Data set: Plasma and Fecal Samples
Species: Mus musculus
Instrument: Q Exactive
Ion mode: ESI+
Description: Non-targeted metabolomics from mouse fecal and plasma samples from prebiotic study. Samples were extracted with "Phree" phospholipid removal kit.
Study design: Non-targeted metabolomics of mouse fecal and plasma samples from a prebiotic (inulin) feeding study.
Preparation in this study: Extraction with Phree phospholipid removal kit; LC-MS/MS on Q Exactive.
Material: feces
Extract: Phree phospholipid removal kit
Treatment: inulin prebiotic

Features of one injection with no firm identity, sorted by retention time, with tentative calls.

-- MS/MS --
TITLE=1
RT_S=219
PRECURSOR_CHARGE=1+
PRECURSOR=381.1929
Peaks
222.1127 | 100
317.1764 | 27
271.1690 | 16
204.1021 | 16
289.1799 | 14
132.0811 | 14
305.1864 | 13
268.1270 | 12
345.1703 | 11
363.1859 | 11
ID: Losses from the precursor: CH2O2 + H2O to 317.1764. Low-mass fragments fit 132.0811 C9H10N+. Formula candidates: C21H25N4O3+ (82% of fragment height). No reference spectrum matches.

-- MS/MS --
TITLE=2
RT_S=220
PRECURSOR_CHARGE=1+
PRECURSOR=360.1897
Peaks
213.1236 | 100 [C10H17N2O3+]
217.1338 | 61 [C13H17N2O+]
120.0811 | 54 [C8H10N+]
245.1287 | 48 [C14H17N2O2+]
86.0971 | 45 [C5H12N+]
116.0710 | 28 [C5H10NO2+]
360.1917 | 18 [C19H26N3O4+ precursor]
229.1184 | 12 [C10H17N2O4+]
201.1235 | 12 [C9H17N2O3+]
247.1296 | 7
ID: Ion C19H26N3O4+, likely [M+H]+ of C19H25N3O4; structure open.
Structure candidates for C19H25N3O4 [M+H]+, most likely first: Phe-Pro-Pro, NC(Cc1ccccc1)C(=O)N1CCCC1C(=O)N1CCCC1C(=O)O: 0.26; Pro-Phe-Pro, O=C(NC(Cc1ccccc1)C(=O)N1CCCC1C(=O)O)C1CCCN1: 0.07; not listed: 0.67

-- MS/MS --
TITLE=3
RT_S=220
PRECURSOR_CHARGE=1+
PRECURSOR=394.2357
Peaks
394.2348 | 100 [C20H32N3O5+ precursor]
162.0916 | 47 [C10H12NO+]
86.0971 | 29 [C5H12N+]
310.1843 | 28
84.0815 | 26 [C5H10N+]
281.1498 | 23 [C14H21N2O4+]
120.0812 | 14 [C8H10N+]
116.0711 | 13 [C5H10NO2+]
150.0915 | 12 [C9H12NO+]
164.1073 | 10 [C10H14NO+]
ID: Ion formula probably C20H32N3O5+.

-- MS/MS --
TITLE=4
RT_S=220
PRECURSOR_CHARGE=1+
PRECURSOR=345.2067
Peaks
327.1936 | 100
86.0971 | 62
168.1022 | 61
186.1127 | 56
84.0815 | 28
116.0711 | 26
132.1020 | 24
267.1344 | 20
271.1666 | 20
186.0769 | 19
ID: Low-mass fragments fit 132.1020 C6H14NO2+, 116.0711 C5H10NO2+, 86.0971 C5H12N+, 84.0815 C5H10N+. Commonly read as 86.0971 (leucine or isoleucine immonium), 84.0815 (lysine or pipecolate immonium), though other structures fit. No formula scored well. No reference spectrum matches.

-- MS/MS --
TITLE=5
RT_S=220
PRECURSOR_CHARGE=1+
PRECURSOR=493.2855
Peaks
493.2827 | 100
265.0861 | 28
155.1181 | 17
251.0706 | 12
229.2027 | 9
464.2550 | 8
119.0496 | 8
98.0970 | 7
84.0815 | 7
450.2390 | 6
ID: Low-mass fragments fit 155.1181 C8H15N2O+, 98.0970 C6H12N+, 84.0815 C5H10N+. Commonly read as 84.0815 (lysine or pipecolate immonium), though other structures fit. Formula candidates: C25H41N4O4S+ (82% of fragment height). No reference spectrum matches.

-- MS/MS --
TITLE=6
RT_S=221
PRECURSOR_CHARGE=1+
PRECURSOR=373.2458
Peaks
86.0971 | 100 [C5H12N+]
132.1022 | 68 [C6H14NO2+]
196.1448 | 64 [C10H18N3O+]
197.1288 | 47 [C10H17N2O2+]
355.2333 | 34 [C17H31N4O4+ loss of H2O]
214.1555 | 23 [C10H20N3O2+]
224.1398 | 22 [C11H18N3O2+]
84.0815 | 19 [C5H10N+]
84.0451 | 15 [C4H6NO+]
116.0711 | 15 [C5H10NO2+]
ID: Tentatively Gln-Leu-Ile, CCC(C)C(NC(=O)C(CC(C)C)NC(=O)C(N)CCC(N)=O)C(=O)O or a related isomer (C17H32N4O5, [M+H]+).
Structure candidates for C17H32N4O5 [M+H]+, most likely first: Gln-Ile-Leu, CCC(C)C(NC(=O)C(N)CCC(N)=O)C(=O)NC(CC(C)C)C(=O)O: 0.08; Gln-Leu-Ile, CCC(C)C(NC(=O)C(CC(C)C)NC(=O)C(N)CCC(N)=O)C(=O)O: 0.05; Gln-Leu-Leu, CC(C)CC(NC(=O)C(CC(C)C)NC(=O)C(N)CCC(N)=O)C(=O)O: 0.05; not listed: 0.82

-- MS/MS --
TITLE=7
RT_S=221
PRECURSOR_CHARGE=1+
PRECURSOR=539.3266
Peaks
539.3270 | 100 [C30H43N4O5+ precursor]
129.1390 | 33 [C7H17N2+]
191.0706 | 32 [C11H11O3+]
112.1126 | 25 [C7H14N+]
147.0444 | 24 [C9H7O2+]
248.1284 | 23 [C14H18NO3+]
319.2019 | 16 [C18H27N2O3+]
84.0815 | 14 [C5H10N+]
86.0972 | 14 [C5H12N+]
247.1443 | 11 [C14H19N2O2+]
ID: Ion C30H43N4O5+, likely [M+H]+ of C30H42N4O5; structure open.
Structure candidates for C30H42N4O5 [M+H]+, most likely first: COc1ccc(C=CC(=O)N2CCCCNCCCNC(c3ccc(O)cc3)CC(=O)NCCC2)cc1OC (in silico): 0.11; not listed: 0.89

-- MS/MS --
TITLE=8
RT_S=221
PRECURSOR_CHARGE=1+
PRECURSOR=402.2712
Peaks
89.0604 | 100 [C4H9O2+]
133.0863 | 69 [C6H13O3+]
86.0972 | 42
247.1292 | 22
84.0816 | 20
177.1127 | 20 [C8H17O4+]
116.0712 | 17
148.0608 | 16
385.2440 | 15 [C17H37O9+ loss of NH3]
87.0448 | 14 [C4H7O2+]
ID: Ion formula probably C17H40NO9+. Class: Organooxygen compounds. This scan alone may not settle the call.

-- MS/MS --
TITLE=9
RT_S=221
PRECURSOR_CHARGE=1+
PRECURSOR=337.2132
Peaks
178.1228 | 100 [C11H16NO+]
337.2134 | 33 [C18H29N2O4+ precursor]
160.1123 | 25 [C11H14N+]
144.1385 | 18 [C8H18NO+]
120.0812 | 10 [C8H10N+]
166.0865 | 8 [C9H12NO2+]
105.0704 | 4 [C8H9+]
144.1022 | 4 [C7H14NO2+]
102.0555 | 4
84.0451 | 3
ID: Ion C18H29N2O4+, likely [M+H]+ of C18H28N2O4; structure open.

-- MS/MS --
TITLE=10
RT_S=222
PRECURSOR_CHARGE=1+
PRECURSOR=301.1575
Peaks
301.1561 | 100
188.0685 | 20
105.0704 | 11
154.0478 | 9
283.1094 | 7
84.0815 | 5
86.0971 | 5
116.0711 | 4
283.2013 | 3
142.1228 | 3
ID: Low-mass fragments fit 142.1228 C8H16NO+, 116.0711 C5H10NO2+, 105.0704 C8H9+, 86.0971 C5H12N+, 84.0815 C5H10N+. Commonly read as 86.0971 (leucine or isoleucine immonium), 84.0815 (lysine or pipecolate immonium), though other structures fit. No formula scored well. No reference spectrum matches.

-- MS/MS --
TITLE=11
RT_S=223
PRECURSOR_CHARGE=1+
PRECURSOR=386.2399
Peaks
86.0971 | 100
89.0604 | 95 [C4H9O2+]
116.0710 | 71
136.0759 | 55
133.0862 | 55 [C6H13O3+]
113.0602 | 38 [C6H9O2+]
177.1133 | 29 [C8H17O4+]
351.2022 | 28 [C16H31O8+ loss of H2O + NH3]
84.0815 | 27
87.0447 | 26 [C4H7O2+]
ID: Ion formula C16H36NO9+; adduct and structure open. This scan alone may not settle the call.

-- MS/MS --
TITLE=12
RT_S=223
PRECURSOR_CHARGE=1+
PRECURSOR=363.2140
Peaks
309.1812 | 100 [C16H25N2O4+ loss of 3 H2O]
150.0916 | 32 [C9H12NO+]
186.1128 | 29 [C9H16NO3+]
152.1072 | 11 [C9H14NO+]
327.1930 | 9 [C16H27N2O5+ loss of 2 H2O]
345.2070 | 9
241.1550 | 8 [C12H21N2O3+]
210.1128 | 8
263.1757 | 8 [C15H23N2O2+]
168.1022 | 8 [C9H14NO2+]
ID: Ion C16H31N2O7+, likely [M+H]+ of C16H30N2O7; structure open.

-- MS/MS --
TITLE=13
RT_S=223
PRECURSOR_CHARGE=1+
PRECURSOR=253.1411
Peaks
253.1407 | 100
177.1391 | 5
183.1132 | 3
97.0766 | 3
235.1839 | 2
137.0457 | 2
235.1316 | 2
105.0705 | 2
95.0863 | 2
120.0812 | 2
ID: Losses from the precursor: H2O to 235.1316. Low-mass fragments fit 120.0812 C8H10N+, 97.0766 C5H9N2+, 95.0863 C7H11+. Commonly read as 120.0812 (phenylalanine immonium), though other structures fit. No formula scored well. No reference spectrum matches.

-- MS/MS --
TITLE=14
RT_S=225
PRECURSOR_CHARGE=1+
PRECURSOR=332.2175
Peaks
173.1286 | 100 [C8H17N2O2+]
86.0971 | 32 [C5H12N+]
201.1235 | 24 [C9H17N2O3+]
87.0559 | 8 [C3H7N2O+]
132.1021 | 5 [C6H14NO2+]
128.1073 | 4
272.1858 | 3
245.1861 | 2
219.1340 | 1
136.0620 | 1
ID: Tentatively Ser-Ile-Leu, CCC(C)C(NC(=O)C(N)CO)C(=O)NC(CC(C)C)C(=O)O or a related isomer (C15H29N3O5, [M+H]+). Class: Carboxylic acids and derivatives.
Structure candidates for C15H29N3O5 [M+H]+, most likely first: Ser-Ile-Ile, CCC(C)C(NC(=O)C(NC(=O)C(N)CO)C(C)CC)C(=O)O: 0.16; Ser-Ile-Leu, CCC(C)C(NC(=O)C(N)CO)C(=O)NC(CC(C)C)C(=O)O: 0.10; Ser-Leu-Leu, CC(C)CC(NC(=O)C(CC(C)C)NC(=O)C(N)CO)C(=O)O: 0.04; Ser-Leu-Ile, CCC(C)C(NC(=O)C(CC(C)C)NC(=O)C(N)CO)C(=O)O: 0.04; not listed: 0.66

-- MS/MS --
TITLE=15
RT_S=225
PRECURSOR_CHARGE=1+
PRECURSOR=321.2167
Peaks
321.2177 | 100 [C18H29N2O3+ precursor]
150.1280 | 16 [C10H16N+]
86.0971 | 15 [C5H12N+]
84.0815 | 11 [C5H10N+]
303.1650 | 6
279.2068 | 6 [C16H27N2O2+ loss of C2H2O]
303.2023 | 5
277.2283 | 4 [C17H29N2O+ loss of CO2]
130.0867 | 4 [C6H12NO2+]
267.1780 | 4
ID: Ion C18H29N2O3+, likely [M+H]+ of C18H28N2O3; structure open. This scan alone may not settle the call.

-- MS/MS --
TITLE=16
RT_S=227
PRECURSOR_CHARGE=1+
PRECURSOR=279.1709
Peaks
86.0971 | 100 [C5H12N+]
120.0812 | 19 [C8H10N+]
166.0865 | 15 [C9H12NO2+]
279.1707 | 9 [C15H23N2O3+ precursor]
233.1651 | 2
ID: Likely H-Leu-Phe-OH, CC(C)CC(N)C(=O)NC(Cc1ccccc1)C(=O)O or a close isomer (C15H22N2O3, [M+H]+). Class: Carboxylic acids and derivatives.
Structure candidates for C15H22N2O3 [M+H]+, most likely first: H-Leu-Phe-OH, CC(C)CC(N)C(=O)NC(Cc1ccccc1)C(=O)O: 0.28; H-Ile-Phe, CCC(C)C(N)C(=O)NC(Cc1ccccc1)C(=O)O: 0.06; not listed: 0.66

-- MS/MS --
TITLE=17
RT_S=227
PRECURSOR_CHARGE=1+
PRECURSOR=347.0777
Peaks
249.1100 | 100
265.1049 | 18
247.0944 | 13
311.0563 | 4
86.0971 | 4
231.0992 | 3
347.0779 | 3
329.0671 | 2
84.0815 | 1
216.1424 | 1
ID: No formula scored well. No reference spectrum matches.

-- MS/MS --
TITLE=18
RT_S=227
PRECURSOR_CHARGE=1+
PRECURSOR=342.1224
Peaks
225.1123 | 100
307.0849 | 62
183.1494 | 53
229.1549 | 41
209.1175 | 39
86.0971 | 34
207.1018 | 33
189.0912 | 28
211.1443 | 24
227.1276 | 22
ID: Ion formula probably C12H24NO8S+. Much of the strong signal is not assigned to this ion.

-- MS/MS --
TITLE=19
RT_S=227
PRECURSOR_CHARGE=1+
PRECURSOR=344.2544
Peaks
86.0971 | 100 [C5H12N+]
185.1652 | 93 [C10H21N2O+]
213.1601 | 33 [C11H21N2O2+]
245.1860 | 7 [C12H25N2O3+ loss of C5H9NO]
225.1122 | 4
326.2329 | 4
84.0815 | 3
132.1021 | 3
308.2222 | 3
303.0886 | 3
ID: Tentatively Val-Leu-Ile, CCC(C)C(NC(=O)C(CC(C)C)NC(=O)C(N)C(C)C)C(=O)O or a related isomer (C17H33N3O4, [M+H]+). Class: Polypeptides.

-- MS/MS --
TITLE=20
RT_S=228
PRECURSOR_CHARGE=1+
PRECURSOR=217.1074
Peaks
155.0704 | 100 [C8H11O3+ loss of C2H6O2]
173.0811 | 94 [C8H13O4+ loss of C2H4O]
217.1073 | 80 [C10H17O5+ precursor]
111.0445 | 66 [C6H7O2+]
129.0549 | 16 [C6H9O3+ loss of C4H8O2]
83.0498 | 15 [C5H7O+]
101.0602 | 15 [C5H9O2+]
199.0966 | 11 [C10H15O4+ loss of H2O]
89.0603 | 11 [C4H9O2+]
127.0756 | 5 [C7H11O2+ loss of C3H6O3]
ID: [M+H]+ of C10H16O5; best candidate, uncertain: Lactone G (AA-DEG), O=C1CCCCC(=O)OCCOCCO1.
Structure candidates for C10H16O5 [M+H]+, most likely first: Lactone G (AA-DEG), O=C1CCCCC(=O)OCCOCCO1: 0.63; not listed: 0.37

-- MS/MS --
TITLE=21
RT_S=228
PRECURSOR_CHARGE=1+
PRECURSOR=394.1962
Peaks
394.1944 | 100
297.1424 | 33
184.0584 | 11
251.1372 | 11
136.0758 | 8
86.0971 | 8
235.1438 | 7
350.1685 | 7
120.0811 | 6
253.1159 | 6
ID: Low-mass fragments fit 120.0811 C8H10N+, 86.0971 C5H12N+. Commonly read as 120.0811 (phenylalanine immonium), 86.0971 (leucine or isoleucine immonium), though other structures fit. No formula scored well. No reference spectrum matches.

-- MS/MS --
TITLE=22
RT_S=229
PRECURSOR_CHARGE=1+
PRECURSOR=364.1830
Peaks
364.1842 | 100 [C16H27N3NaO5+ precursor]
267.1317 | 51 [C11H20N2NaO4+ loss of C5H7NO]
171.1494 | 38 [C9H19N2O+]
199.1443 | 14 [C10H19N2O2+]
154.0477 | 13 [C5H9NNaO3+]
221.1263 | 9 [C10H18N2NaO2+]
173.1286 | 5 [C8H17N2O2+]
138.0528 | 5 [C5H9NNaO2+]
120.0811 | 4 [C8H10N+]
166.0864 | 4 [C9H12NO2+]
ID: Ion C16H27N3NaO5+, likely [M+Na]+ of C16H27N3O5; structure open. This ion alone may not settle the call.

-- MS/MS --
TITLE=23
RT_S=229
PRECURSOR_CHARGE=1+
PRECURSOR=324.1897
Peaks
324.1890 | 100 [C14H27N3NaO4+ precursor]
211.1057 | 40 [C8H16N2NaO3+]
159.0281 | 16
86.0972 | 6 [C5H12N+]
154.0842 | 6 [C6H13NNaO2+]
84.0815 | 5 [C5H10N+]
122.0969 | 5 [C8H12N+]
306.1746 | 5
166.0864 | 4 [C9H12NO2+]
120.0814 | 4 [C8H10N+]
ID: Ion formula probably C14H27N3NaO4+. This ion alone may not settle the call.

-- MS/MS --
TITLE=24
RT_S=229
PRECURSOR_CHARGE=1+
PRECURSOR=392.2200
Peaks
199.1444 | 100 [C10H19N2O2+]
98.0970 | 38 [C6H12N+]
88.0764 | 29 [C4H10NO+]
227.1393 | 19 [C11H19N2O3+]
171.1494 | 17 [C9H19N2O+]
86.0971 | 16 [C5H12N+]
120.0812 | 10 [C8H10N+]
155.1181 | 9 [C8H15N2O+]
166.0865 | 7 [C9H12NO2+]
142.1229 | 5 [C8H16NO+]
ID: Ion formula probably C20H30N3O5+.

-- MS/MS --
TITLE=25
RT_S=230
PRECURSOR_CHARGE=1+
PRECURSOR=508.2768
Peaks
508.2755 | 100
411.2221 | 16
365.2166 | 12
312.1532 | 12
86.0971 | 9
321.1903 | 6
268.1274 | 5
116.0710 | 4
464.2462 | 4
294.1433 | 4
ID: Low-mass fragments fit 116.0710 C5H10NO2+, 86.0971 C5H12N+. Commonly read as 86.0971 (leucine or isoleucine immonium), though other structures fit. No formula scored well. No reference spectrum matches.

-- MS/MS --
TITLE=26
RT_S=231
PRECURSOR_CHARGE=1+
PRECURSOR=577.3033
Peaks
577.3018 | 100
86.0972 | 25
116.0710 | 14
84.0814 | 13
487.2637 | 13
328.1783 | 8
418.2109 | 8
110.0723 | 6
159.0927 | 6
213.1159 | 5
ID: Low-mass fragments fit 159.0927 C10H11N2+, 116.0710 C5H10NO2+, 86.0972 C5H12N+, 84.0814 C5H10N+. Commonly read as 159.0927 (tryptophan immonium), 86.0972 (leucine or isoleucine immonium), 84.0814 (lysine or pipecolate immonium), though other structures fit. No formula scored well. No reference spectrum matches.

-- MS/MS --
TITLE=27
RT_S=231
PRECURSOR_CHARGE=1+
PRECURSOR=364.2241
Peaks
171.1494 | 100 [C9H19N2O+]
199.1444 | 41 [C10H19N2O2+]
136.0620 | 21
267.1318 | 20
166.0865 | 12 [C9H12NO2+]
120.0812 | 9 [C8H10N+]
265.1548 | 6 [C14H21N2O3+ loss of C5H9NO]
154.0477 | 5
221.1264 | 3
84.0815 | 3
ID: Likely Val-Val-Phe, CC(C)C(N)C(=O)NC(C(=O)NC(Cc1ccccc1)C(=O)O)C(C)C or a close isomer (C19H29N3O4, [M+H]+). Class: Polypeptides.
Structure candidates for C19H29N3O4 [M+H]+, most likely first: Val-Val-Phe, CC(C)C(N)C(=O)NC(C(=O)NC(Cc1ccccc1)C(=O)O)C(C)C: 0.72; not listed: 0.28

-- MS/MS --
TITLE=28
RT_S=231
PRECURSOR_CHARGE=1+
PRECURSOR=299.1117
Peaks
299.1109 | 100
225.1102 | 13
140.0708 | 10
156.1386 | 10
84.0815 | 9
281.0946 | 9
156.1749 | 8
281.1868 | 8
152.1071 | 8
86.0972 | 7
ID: Low-mass fragments fit 152.1071 C9H14NO+, 140.0708 C7H10NO2+, 86.0972 C5H12N+, 84.0815 C5H10N+. Commonly read as 86.0972 (leucine or isoleucine immonium), 84.0815 (lysine or pipecolate immonium), though other structures fit. No formula scored well. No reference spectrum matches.

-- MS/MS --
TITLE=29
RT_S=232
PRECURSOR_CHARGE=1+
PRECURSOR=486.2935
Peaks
254.1502 | 100 [C12H20N3O3+]
143.1182 | 61 [C7H15N2O+]
353.2190 | 48 [C17H29N4O4+]
272.1608 | 38 [C12H22N3O4+]
116.0711 | 35 [C5H10NO2+]
86.0971 | 33 [C5H12N+]
171.1131 | 29 [C8H15N2O2+]
173.1287 | 15 [C8H17N2O2+]
325.2240 | 15
84.0816 | 11 [C5H10N+]
ID: Ion formula probably C22H40N5O7+. The call may need more than this one scan.

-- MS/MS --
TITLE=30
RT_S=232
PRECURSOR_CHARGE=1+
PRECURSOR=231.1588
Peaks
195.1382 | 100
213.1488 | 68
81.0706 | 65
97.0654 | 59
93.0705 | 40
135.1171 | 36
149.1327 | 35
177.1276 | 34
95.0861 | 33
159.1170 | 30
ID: Losses from the precursor: H2O to 213.1488, 2 H2O to 195.1382, 3 H2O to 177.1276. Low-mass fragments fit 97.0654 C6H9O+, 95.0861 C7H11+, 81.0706 C6H9+. No formula scored well. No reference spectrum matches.

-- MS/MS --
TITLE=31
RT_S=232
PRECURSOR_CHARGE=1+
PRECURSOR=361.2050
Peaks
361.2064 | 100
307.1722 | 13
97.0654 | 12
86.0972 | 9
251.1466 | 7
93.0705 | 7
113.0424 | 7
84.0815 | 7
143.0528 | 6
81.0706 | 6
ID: Low-mass fragments fit 97.0654 C6H9O+, 93.0705 C7H9+, 86.0972 C5H12N+, 84.0815 C5H10N+, 81.0706 C6H9+. Commonly read as 86.0972 (leucine or isoleucine immonium), 84.0815 (lysine or pipecolate immonium), though other structures fit. No formula scored well. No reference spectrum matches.

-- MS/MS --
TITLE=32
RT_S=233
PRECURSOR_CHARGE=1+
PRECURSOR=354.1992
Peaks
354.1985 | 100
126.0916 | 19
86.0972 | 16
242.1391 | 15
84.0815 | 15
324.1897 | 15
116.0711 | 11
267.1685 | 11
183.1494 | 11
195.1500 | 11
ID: Losses from the precursor: CH2O to 324.1897. Low-mass fragments fit 126.0916 C7H12NO+, 116.0711 C5H10NO2+, 86.0972 C5H12N+, 84.0815 C5H10N+. Commonly read as 86.0972 (leucine or isoleucine immonium), 84.0815 (lysine or pipecolate immonium), though other structures fit. No formula scored well. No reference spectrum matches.

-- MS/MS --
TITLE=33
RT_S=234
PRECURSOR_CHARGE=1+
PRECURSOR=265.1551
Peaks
166.0866 | 100 [C9H12NO2+ loss of C5H9NO]
120.0812 | 67 [C8H10N+]
265.1550 | 23 [C14H21N2O3+ precursor]
219.1495 | 5 [C13H19N2O+ loss of CH2O2]
136.0622 | 3
139.0503 | 2
149.0599 | 2
131.0493 | 2
103.0549 | 1
98.0606 | 1
ID: Tentatively 2-(5-aminopentanoylamino)-3-phenylpropanoic acid, NCCCCC(=O)NC(Cc1ccccc1)C(=O)O or a related isomer (C14H20N2O3, [M+H]+). Class: Carboxylic acids and derivatives.
Structure candidates for C14H20N2O3 [M+H]+, most likely first: 2-(5-aminopentanoylamino)-3-phenylpropanoic acid, NCCCCC(=O)NC(Cc1ccccc1)C(=O)O: 0.16; 2-(4-aminopentanoylamino)-3-phenylpropanoic acid, CC(N)CCC(=O)NC(Cc1ccccc1)C(=O)O: 0.11; 2-[(4-amino-2-methylbutanoyl)amino]-3-phenylpropanoic acid, CC(CCN)C(=O)NC(Cc1ccccc1)C(=O)O: 0.04; not listed: 0.69

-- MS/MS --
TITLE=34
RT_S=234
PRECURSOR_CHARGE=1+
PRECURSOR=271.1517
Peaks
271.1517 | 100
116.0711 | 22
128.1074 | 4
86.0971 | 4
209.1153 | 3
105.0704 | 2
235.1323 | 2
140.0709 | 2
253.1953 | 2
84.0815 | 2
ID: Low-mass fragments fit 128.1074 C7H14NO+, 105.0704 C8H9+, 86.0971 C5H12N+, 84.0815 C5H10N+. Commonly read as 86.0971 (leucine or isoleucine immonium), though other structures fit. No formula scored well. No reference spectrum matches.
